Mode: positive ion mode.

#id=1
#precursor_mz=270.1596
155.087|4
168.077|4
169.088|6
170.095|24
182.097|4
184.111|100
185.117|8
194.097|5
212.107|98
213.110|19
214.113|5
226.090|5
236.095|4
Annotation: Likely formula C16H19N3O ([M+H]+, ion C16H20N3O+). (p = 0.76). RT = 235 s.
Peak assignments: m/z 170.095 C12H12N+; m/z 182.097 C13H12N+; m/z 184.111 C13H14N+; m/z 194.097 C14H12N+; m/z 212.107 C14H14NO+

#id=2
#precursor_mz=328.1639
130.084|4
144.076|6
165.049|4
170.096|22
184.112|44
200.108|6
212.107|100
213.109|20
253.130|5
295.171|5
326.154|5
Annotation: Ion formula probably C18H22N3O3+. A better scan would help confirm this. (p = 0.72). RT = 240 s.
Peak assignments: m/z 130.084 C6H12NO2+; m/z 144.076 C5H10N3O2+; m/z 170.096 C12H12N+; m/z 184.112 C13H14N+; m/z 200.108 C13H14NO+; m/z 212.107 C14H14NO+; m/z 253.130 C16H17N2O+

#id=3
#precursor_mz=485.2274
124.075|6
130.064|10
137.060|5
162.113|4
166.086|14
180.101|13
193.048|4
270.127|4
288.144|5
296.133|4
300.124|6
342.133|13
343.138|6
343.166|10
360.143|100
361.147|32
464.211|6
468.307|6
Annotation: Candidate ion formulas, none certain: C26H33N2O7+ (score 0.10, explains 92%). RT = 330 s

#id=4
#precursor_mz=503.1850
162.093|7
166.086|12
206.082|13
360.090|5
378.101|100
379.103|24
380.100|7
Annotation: Candidate ion formulas, none certain: C25H31N2O7S+ (score 0.12, explains 100%). RT = 346 s

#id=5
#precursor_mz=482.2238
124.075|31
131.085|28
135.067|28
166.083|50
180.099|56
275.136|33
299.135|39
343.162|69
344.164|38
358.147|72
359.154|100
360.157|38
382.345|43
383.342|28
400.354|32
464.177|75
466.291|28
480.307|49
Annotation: Ion formula probably C26H32N3O6+. A better scan would help confirm this. (p = 0.74). RT = 349 s.
Peak assignments: m/z 124.075 C7H10NO+; m/z 131.085 C10H11+; m/z 343.162 C19H23N2O4+; m/z 344.164 C23H22NO2+

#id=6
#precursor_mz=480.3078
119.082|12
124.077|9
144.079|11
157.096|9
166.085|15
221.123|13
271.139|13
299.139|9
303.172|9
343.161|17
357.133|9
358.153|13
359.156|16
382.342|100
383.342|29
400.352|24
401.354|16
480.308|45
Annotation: Ion formula probably C27H46NO4S+. A better scan would help confirm this. RT = 352 s

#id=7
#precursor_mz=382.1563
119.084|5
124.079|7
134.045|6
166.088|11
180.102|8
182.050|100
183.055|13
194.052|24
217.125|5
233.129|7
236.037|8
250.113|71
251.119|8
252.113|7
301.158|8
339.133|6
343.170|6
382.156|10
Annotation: Tentatively CSc1nc(NCC=C(C)C)c2ncn(C3OC(CO)C(O)C3O)c2n1 (C16H23N5O4S, [M+H]+). (p = 0.67). RT = 358 s.
Possible structures for C16H23N5O4S [M+H]+ (probability): CSc1nc(NCC=C(C)C)c2ncn(C3OC(CO)C(O)C3O)c2n1: 0.67; none of these: 0.33
Peak assignments: m/z 119.084 C9H11+; m/z 180.102 C10H14NO2+; m/z 217.125 C11H21O2S+; m/z 236.037 C11H10NO3S+; m/z 250.113 C11H16N5S+; m/z 382.156 C16H24N5O4S+ precursor

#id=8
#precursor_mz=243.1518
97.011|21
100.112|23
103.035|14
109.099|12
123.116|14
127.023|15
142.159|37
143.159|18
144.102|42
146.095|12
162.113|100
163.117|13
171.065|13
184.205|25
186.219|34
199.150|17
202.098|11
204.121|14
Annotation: Low-mass fragments fit 142.159 C9H20N+, 100.112 C6H14N+. RT = 368 s

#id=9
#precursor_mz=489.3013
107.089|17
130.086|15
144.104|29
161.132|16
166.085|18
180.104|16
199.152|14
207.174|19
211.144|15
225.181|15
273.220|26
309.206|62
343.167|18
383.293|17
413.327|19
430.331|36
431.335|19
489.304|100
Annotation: Tentatively cholesterol sulfate, CC(C)CCCC(C)C1CCC2C3CC=C4CC(OS(=O)(=O)O)CCC4(C)C3CCC12C (C27H46O4S, [M+Na]+). (p = 0.58). RT = 370 s.
Peak assignments: m/z 161.132 C12H17+; m/z 199.152 C12H23S+; m/z 207.174 C14H23O+; m/z 225.181 C12H26NaO2+; m/z 343.167 C19H28NaO2S+; m/z 489.304 C27H46NaO4S+ precursor

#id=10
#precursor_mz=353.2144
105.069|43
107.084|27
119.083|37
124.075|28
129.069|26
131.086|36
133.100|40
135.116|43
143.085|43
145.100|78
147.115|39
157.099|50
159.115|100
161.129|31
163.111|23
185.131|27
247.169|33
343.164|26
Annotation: Candidate ion formulas, none certain: C23H29O3+ (score 0.14, explains 82%). RT = 403 s

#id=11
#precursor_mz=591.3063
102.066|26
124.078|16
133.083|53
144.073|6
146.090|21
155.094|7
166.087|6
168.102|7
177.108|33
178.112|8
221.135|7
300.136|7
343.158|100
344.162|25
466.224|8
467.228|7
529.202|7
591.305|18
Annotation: Ion formula probably C33H41N4O6+. The selected precursor is its M+2 isotope peak. (p = 0.52). RT = 415 s

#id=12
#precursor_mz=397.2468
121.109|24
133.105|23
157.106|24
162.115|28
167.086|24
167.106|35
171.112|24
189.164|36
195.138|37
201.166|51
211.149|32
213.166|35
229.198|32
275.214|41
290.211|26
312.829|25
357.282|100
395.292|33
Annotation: No annotation. RT = 424 s

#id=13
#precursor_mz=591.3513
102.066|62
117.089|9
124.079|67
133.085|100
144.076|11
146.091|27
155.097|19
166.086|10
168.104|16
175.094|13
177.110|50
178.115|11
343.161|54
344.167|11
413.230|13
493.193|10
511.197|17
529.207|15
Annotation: [M+H]+ of C26H54O14, probably HO-PEG13-OH, OCCOCCOCCOCCOCCOCCOCCOCCOCCOCCOCCOCCOCCO. A better scan would help confirm this. (p = 0.73). RT = 429 s.
Possible structures for C26H54O14 [M+H]+ (probability): HO-PEG13-OH, OCCOCCOCCOCCOCCOCCOCCOCCOCCOCCOCCOCCOCCO: 0.73; none of these: 0.27
Peak assignments: m/z 117.089 C6H13O2+; m/z 133.085 C6H13O3+; m/z 175.094 C8H15O4+; m/z 177.110 C8H17O4+; m/z 343.161 C13H27O10+

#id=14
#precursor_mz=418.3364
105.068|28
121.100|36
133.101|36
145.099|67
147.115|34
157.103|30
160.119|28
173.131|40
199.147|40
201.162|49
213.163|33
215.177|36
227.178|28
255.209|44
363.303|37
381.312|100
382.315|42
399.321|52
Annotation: Ion formula probably C27H45O3+. The selected precursor is its M+1 isotope peak. (p = 0.68). RT = 437 s

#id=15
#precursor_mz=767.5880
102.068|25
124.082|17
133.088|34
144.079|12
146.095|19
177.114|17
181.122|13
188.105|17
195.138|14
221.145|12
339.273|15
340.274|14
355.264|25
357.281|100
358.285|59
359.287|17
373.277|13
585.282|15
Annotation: [M+H]+ of C48H78O7; a weak lead is CC(CCC(=O)OC1CCC2(C)C(CCC3C2CC(O)C2(C)C(C(C)CCC(=O)O)CCC32)C1)C1CCC2C3CCC4CC(O)CCC4(C)C3CC(O)C12C or something close to it. A better scan would help confirm this. (p = 0.51). RT = 442 s.
Possible structures for C48H78O7 [M+H]+ (probability): CC(CCC(=O)OC1CCC2(C)C(C1)CC(O)C1C2CCC2(C)C(C(C)CCC(=O)O)CCC12)C1CCC2C3C(O)CC4CC(O)CCC4(C)C3CCC12C: 0.10; CC(CCC(=O)OC1CCC2(C)C(CCC3C2CC(O)C2(C)C(C(C)CCC(=O)O)CCC32)C1)C1CCC2C3CCC4CC(O)CCC4(C)C3CC(O)C12C: 0.07; CC(CCC(=O)O)C1CCC2C3C(O)CC4CC(OC(=O)CCC(C)C5CCC6C7CCC8CC(O)CCC8(C)C7CC(O)C56C)CCC4(C)C3CCC12C: 0.03; CC(CCC(=O)OC1CCC2(C)C(C1)CC(O)C1C2CCC2(C)C(C(C)CCC(=O)O)CCC12)C1CCC2C3CC(O)C4CC(O)CCC4(C)C3CCC12C: 0.03; CC(CCC(=O)OC1CC2CC(O)CCC2(C)C2CCC3(C)C(C(C)CCC(=O)O)CCC3C12)C1CCC2C3C(O)CC4CC(O)CCC4(C)C3CCC12C: 0.03; none of these: 0.74
Peak assignments: m/z 181.122 C11H17O2+; m/z 195.138 C12H19O2+; m/z 355.264 C24H35O2+; m/z 357.281 C24H37O2+

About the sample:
Organisms in the study include: Homo sapiens, Rattus norvegicus
Instrument: maXis
Preparation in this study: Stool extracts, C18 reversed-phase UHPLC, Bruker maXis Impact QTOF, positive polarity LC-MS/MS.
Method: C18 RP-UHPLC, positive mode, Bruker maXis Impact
Material: stool
Dataset: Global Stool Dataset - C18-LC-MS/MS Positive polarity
Keywords: Stool
Repository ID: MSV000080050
